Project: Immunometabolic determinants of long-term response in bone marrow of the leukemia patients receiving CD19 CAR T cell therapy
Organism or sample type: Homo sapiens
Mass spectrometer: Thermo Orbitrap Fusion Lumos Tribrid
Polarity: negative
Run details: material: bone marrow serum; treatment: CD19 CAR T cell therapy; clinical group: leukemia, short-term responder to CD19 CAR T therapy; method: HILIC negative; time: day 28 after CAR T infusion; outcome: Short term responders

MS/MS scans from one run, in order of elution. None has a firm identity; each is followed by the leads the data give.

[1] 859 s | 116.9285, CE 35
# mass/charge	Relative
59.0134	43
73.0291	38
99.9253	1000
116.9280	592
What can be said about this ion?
Reads as inorganic or metal-containing ion. This scan alone may not settle the call. Confidence 0.78.

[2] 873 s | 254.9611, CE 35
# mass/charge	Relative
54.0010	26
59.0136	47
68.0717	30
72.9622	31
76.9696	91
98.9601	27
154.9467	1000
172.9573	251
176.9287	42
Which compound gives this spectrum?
Reads as inorganic or metal-containing ion. Confidence 0.80. The spectrum may be mixed.

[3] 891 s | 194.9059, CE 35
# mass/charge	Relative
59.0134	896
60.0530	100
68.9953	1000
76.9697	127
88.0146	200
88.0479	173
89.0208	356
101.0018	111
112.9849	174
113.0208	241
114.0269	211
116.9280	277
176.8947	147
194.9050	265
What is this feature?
No annotation. The spectrum may be mixed.

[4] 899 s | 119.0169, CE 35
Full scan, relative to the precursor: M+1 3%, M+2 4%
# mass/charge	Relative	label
59.0134	1000	C2H3O2- loss of C2H4S
Identity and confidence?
Ion formula probably C4H7O2S-. This ion alone may not settle the call. Confidence 0.75.
